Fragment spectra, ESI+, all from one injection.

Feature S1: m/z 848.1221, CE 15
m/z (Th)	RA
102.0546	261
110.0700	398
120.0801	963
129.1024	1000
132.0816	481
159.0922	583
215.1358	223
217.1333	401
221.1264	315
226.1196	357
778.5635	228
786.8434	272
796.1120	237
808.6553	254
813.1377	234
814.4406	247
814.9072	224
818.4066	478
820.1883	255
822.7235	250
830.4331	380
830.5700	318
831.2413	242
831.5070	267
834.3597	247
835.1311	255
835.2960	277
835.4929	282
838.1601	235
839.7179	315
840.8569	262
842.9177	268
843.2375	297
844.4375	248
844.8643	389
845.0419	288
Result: Fragments with one fitting formula: 159.0922 C10H11N2+, 132.0816 C9H10N+, 129.1024 C6H13N2O+, 120.0801 C8H10N+, 102.0546 C4H8NO2+. Often a marker: 159.0922 (tryptophan immonium), 120.0801 (phenylalanine immonium); isomers are possible. No confident formula. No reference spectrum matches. The spectrum may be mixed. Retention time: 767 s.

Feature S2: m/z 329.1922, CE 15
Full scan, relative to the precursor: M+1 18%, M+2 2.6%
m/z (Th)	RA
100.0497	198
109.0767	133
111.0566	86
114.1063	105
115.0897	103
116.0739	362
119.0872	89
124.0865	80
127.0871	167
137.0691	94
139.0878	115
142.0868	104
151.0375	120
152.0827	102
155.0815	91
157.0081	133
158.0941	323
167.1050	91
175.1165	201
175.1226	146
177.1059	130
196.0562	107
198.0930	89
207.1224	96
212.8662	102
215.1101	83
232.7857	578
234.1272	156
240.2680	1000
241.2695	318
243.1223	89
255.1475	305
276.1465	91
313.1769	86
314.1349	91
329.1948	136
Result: Fragments with one fitting formula: 127.0871 C6H11N2O+, 124.0865 C6H10N3+, 109.0767 C6H9N2+. No confident formula. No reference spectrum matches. Retention time: 776 s.

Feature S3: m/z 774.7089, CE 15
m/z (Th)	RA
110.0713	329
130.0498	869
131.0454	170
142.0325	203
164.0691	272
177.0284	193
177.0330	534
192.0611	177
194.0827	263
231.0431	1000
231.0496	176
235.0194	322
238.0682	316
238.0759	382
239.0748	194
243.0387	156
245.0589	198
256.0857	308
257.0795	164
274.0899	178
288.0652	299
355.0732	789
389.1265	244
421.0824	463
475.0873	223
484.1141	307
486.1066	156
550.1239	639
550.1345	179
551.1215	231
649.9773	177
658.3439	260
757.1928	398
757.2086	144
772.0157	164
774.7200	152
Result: Fragments with one fitting formula: 130.0498 C5H8NO3+, 110.0713 C5H8N3+. Often a marker: 110.0713 (histidine immonium); isomers are possible. No confident formula. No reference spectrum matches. The spectrum may be mixed. Retention time: 777 s.

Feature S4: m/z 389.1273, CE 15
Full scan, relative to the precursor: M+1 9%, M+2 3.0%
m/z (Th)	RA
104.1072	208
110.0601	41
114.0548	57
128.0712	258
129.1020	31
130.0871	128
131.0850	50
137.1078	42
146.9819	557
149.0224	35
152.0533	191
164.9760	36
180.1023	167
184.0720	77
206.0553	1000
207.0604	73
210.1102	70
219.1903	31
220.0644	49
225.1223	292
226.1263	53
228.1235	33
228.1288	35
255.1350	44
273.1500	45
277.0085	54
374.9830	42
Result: Fragments with one fitting formula: 131.0850 C10H11+, 130.0871 C6H12NO2+, 128.0712 C6H10NO2+, 114.0548 C5H8NO2+, 104.1072 C5H14NO+. Often a marker: 104.1072 (choline); isomers are possible. No confident formula. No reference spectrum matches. Retention time: 782 s.

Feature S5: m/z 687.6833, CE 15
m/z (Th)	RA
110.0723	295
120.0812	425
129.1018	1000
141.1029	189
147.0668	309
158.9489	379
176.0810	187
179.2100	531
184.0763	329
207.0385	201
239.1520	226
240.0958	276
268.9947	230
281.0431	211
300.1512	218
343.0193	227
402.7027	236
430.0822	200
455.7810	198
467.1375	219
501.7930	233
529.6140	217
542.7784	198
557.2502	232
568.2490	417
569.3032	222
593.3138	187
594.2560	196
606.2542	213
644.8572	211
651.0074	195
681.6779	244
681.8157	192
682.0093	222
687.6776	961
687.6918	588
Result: Fragments with one fitting formula: 141.1029 C7H13N2O+, 120.0812 C8H10N+. Often a marker: 120.0812 (phenylalanine immonium); isomers are possible. No confident formula. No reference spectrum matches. The spectrum may be mixed. Retention time: 788 s.

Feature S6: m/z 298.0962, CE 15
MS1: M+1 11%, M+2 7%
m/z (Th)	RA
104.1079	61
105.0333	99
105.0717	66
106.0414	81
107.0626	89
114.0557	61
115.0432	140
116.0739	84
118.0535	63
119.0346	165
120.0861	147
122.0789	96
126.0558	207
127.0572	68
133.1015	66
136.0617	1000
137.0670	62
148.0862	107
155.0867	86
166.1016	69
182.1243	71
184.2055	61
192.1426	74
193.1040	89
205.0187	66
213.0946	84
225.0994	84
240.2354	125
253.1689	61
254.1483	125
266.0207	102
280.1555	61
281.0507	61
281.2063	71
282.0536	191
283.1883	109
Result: [M+H]+ of C11H15N5O3S; best candidate, uncertain: 5'-methylthioadenosine, CSCC1OC(n2cnc3c(N)ncnc32)C(O)C1O. This scan alone may not settle the call. (p = 0.68). Retention time: 790 s.
Peak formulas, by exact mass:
- m/z 105.0333 C7H5O+
- m/z 114.0557 C5H8NO2+
- m/z 119.0346 C5H3N4+
- m/z 126.0558 C6H8NO2+
- m/z 136.0617 C5H6N5+
- m/z 148.0862 C8H10N3+
- m/z 205.0187 C8H5N4OS+ loss of C3H11NO2
- m/z 225.0994 C9H13N4O3+ loss of C2H3NS
Structure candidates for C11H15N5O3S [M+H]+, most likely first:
- 0.68 5'-methylthioadenosine, CSCC1OC(n2cnc3c(N)ncnc32)C(O)C1O
- 0.32 something else

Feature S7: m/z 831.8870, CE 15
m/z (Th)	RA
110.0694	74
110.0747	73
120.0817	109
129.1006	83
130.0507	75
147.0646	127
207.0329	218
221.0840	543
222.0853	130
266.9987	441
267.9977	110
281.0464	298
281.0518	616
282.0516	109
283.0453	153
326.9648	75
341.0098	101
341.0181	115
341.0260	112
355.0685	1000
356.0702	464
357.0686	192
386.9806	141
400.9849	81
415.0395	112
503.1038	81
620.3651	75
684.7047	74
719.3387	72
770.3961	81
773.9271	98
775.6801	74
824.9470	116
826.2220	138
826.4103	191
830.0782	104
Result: Fragments with one fitting formula: 130.0507 C5H8NO3+, 120.0817 C8H10N+. No confident formula. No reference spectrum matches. The spectrum may be mixed. Retention time: 791 s.

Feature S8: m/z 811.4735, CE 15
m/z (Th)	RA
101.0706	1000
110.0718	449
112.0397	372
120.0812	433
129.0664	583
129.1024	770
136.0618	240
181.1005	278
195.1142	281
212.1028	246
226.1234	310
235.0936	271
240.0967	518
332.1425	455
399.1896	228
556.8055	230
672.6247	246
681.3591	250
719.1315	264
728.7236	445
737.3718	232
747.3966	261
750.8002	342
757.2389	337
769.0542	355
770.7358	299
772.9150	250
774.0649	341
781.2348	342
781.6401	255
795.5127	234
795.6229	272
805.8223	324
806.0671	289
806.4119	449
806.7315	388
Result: Fragments with one fitting formula: 129.1024 C6H13N2O+, 120.0812 C8H10N+, 112.0397 C5H6NO2+, 101.0706 C4H9N2O+. Often a marker: 120.0812 (phenylalanine immonium); isomers are possible. No confident formula. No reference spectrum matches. The spectrum may be mixed. Retention time: 793 s.

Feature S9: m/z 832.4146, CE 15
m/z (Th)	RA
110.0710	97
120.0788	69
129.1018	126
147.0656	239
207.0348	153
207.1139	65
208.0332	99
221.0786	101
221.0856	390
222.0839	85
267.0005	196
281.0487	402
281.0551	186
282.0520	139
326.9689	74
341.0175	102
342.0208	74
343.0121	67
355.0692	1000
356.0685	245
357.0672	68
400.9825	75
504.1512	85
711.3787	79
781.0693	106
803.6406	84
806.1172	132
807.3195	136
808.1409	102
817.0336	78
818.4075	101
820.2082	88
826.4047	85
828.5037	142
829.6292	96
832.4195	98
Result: Fragments with one fitting formula: 110.0710 C5H8N3+. No confident formula. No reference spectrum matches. The spectrum may be mixed. Retention time: 797 s.

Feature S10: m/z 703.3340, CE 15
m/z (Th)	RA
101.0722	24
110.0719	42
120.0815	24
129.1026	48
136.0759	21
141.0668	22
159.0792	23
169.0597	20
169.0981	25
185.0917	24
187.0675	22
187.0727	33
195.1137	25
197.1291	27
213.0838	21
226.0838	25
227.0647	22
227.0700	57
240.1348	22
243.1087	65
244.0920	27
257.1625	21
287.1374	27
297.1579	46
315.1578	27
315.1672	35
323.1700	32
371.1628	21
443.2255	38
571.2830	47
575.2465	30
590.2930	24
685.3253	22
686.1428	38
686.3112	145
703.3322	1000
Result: Neutral losses: NH3 to 686.3112. Fragments with one fitting formula: 136.0759 C8H10NO+, 129.1026 C6H13N2O+, 120.0815 C8H10N+. Often a marker: 120.0815 (phenylalanine immonium); isomers are possible. No confident formula. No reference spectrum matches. The spectrum may be mixed. Retention time: 802 s.

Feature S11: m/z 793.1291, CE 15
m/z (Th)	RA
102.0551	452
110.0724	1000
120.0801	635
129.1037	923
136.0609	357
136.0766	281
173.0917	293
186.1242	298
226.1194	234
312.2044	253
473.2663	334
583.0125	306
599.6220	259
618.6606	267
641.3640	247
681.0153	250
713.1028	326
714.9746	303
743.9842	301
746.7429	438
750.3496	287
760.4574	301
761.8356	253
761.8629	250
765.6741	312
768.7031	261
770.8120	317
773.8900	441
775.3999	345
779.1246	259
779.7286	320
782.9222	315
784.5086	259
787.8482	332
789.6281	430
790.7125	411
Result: Fragments with one fitting formula: 173.0917 C7H13N2O3+, 136.0766 C8H10NO+, 120.0801 C8H10N+, 102.0551 C4H8NO2+. Often a marker: 136.0766 (tyrosine immonium), 120.0801 (phenylalanine immonium); isomers are possible. No confident formula. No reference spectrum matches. The spectrum may be mixed. Retention time: 803 s.

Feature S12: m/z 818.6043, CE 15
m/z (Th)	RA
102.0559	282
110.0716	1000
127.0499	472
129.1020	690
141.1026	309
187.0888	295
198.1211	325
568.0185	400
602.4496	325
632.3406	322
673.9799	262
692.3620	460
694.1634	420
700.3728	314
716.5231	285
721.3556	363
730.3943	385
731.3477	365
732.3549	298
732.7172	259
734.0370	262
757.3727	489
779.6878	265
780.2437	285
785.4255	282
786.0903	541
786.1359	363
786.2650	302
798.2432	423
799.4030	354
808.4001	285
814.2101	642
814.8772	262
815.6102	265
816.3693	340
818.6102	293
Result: Fragments with one fitting formula: 141.1026 C7H13N2O+, 127.0499 C5H7N2O2+, 102.0559 C4H8NO2+. No confident formula. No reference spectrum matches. The spectrum may be mixed. Retention time: 807 s.

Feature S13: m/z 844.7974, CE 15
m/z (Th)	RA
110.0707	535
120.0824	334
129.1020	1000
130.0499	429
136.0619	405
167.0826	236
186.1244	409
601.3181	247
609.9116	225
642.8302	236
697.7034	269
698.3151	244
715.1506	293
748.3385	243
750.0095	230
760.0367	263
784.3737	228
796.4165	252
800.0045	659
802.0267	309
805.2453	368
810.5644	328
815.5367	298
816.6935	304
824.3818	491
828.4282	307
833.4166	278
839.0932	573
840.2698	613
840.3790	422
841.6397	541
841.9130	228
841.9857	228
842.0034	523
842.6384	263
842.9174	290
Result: Fragments with one fitting formula: 130.0499 C5H8NO3+, 110.0707 C5H8N3+. Often a marker: 110.0707 (histidine immonium); isomers are possible. No confident formula. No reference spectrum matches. The spectrum may be mixed. Retention time: 810 s.

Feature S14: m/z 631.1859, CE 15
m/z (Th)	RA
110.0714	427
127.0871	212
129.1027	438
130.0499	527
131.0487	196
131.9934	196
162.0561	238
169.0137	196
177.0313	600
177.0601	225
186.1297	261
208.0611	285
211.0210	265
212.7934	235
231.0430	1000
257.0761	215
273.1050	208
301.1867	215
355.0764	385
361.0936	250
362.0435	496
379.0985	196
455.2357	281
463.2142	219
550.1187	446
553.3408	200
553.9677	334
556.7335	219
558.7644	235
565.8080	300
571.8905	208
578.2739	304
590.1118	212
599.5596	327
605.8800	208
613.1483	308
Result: Fragments with one fitting formula: 130.0499 C5H8NO3+, 129.1027 C6H13N2O+, 127.0871 C6H11N2O+. No confident formula. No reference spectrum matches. The spectrum may be mixed. Retention time: 812 s.

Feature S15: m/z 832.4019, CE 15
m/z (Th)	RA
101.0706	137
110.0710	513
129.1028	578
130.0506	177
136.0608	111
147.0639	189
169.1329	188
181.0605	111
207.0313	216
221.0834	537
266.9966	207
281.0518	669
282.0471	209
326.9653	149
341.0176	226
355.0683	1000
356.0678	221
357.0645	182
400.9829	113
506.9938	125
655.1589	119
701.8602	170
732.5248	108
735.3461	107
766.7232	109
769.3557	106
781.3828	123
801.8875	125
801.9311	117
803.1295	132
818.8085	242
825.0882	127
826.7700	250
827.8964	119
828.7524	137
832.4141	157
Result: Fragments with one fitting formula: 130.0506 C5H8NO3+, 129.1028 C6H13N2O+, 110.0710 C5H8N3+, 101.0706 C4H9N2O+. Often a marker: 110.0710 (histidine immonium); isomers are possible. No confident formula. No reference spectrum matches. The spectrum may be mixed. Retention time: 815 s.

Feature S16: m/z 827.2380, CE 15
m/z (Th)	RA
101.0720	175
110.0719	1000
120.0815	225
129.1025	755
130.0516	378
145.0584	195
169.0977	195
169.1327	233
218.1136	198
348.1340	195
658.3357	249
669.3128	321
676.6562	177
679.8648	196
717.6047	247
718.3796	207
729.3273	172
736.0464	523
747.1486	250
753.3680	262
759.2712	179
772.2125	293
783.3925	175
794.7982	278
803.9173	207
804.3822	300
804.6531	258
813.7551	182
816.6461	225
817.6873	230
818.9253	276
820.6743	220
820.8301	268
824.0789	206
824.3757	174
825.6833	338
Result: Fragments with one fitting formula: 129.1025 C6H13N2O+, 120.0815 C8H10N+. Often a marker: 120.0815 (phenylalanine immonium); isomers are possible. No confident formula. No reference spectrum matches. The spectrum may be mixed. Retention time: 816 s.

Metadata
MS platform: Waters SYNAPT G2-S
